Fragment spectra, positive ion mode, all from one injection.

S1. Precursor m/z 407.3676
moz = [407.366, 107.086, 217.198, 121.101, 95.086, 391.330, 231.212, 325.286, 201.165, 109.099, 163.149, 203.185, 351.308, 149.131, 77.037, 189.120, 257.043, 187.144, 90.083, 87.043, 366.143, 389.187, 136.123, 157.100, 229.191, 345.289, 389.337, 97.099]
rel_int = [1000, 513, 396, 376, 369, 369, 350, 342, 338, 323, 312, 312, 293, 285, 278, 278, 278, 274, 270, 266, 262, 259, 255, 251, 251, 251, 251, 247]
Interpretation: Ion formula probably C30H47+. Some main peaks are unassigned, so the spectrum may be mixed. It comes off at 8.1 min.

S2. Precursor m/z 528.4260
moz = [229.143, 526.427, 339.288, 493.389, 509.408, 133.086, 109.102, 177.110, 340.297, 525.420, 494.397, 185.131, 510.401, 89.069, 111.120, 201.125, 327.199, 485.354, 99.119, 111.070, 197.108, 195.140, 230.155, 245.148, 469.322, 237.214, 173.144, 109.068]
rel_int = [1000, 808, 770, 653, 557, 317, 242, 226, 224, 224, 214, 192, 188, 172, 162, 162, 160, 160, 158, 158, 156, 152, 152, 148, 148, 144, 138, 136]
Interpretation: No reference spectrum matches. Formula: undetermined. Mass differences fit H2O + NH3 to 493.389. Low-mass fragments fit 109.102 C8H13+. It comes off at 8.4 min.

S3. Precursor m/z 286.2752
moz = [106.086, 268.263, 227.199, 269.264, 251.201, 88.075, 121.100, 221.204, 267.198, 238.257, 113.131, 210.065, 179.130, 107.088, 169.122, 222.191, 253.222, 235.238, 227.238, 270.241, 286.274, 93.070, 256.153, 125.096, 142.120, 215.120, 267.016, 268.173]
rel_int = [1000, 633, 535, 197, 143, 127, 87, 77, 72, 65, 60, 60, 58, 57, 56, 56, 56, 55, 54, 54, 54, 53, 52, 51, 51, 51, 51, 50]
annotation = ["C4H12NO2+", "C17H34NO+", "", "", "", "C4H10NO+", "", "", "", "", "", "", "", "", "", "", "", "", "C15H31O+", "C16H32NO2+", "C17H36NO2+ (precursor)", "C7H9+", "", "C8H13O+", "", "", "", ""]
Interpretation: Ion C17H36NO2+, likely [M+H]+ of C17H35NO2; structure open. Estimated probability 0.80. It comes off at 5.3 min.

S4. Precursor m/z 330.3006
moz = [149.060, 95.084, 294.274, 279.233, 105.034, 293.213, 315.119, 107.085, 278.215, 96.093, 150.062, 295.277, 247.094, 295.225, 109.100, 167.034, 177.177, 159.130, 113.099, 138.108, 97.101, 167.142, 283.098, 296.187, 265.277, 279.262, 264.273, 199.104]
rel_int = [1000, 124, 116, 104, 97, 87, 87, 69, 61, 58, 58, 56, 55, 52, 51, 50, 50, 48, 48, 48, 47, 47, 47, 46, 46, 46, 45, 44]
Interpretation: Ion formula probably C19H40NO3+. A better scan would help confirm this. It comes off at 5.2 min.

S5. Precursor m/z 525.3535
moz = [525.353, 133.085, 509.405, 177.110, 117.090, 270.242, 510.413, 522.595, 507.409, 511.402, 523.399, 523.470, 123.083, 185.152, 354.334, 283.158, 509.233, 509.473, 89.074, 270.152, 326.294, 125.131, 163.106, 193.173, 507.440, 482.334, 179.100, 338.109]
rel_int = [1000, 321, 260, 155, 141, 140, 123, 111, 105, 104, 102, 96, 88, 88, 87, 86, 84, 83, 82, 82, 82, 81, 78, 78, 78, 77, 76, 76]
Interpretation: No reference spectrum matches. Formula: undetermined. It comes off at 9.3 min.

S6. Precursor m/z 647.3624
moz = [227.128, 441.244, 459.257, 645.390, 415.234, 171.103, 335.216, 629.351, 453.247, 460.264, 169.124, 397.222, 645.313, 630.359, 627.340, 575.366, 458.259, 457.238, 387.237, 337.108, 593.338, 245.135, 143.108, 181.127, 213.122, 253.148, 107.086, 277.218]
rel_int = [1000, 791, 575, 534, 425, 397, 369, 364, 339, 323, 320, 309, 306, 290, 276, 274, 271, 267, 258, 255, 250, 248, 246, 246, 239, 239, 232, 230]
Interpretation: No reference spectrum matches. Formula: undetermined. Mass differences fit H2O to 629.351. Low-mass fragments fit 143.108 C8H15O2+, 107.086 C8H11+. It comes off at 5.2 min.

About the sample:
Sample origin: Homo sapiens
Acquired on: maXis
Preparation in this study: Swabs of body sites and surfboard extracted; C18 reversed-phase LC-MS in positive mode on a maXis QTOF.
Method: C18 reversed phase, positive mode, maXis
Material: skin swab: Hand
Dataset: Surferbiome Ireland
Tags: surfer, american gut
Repository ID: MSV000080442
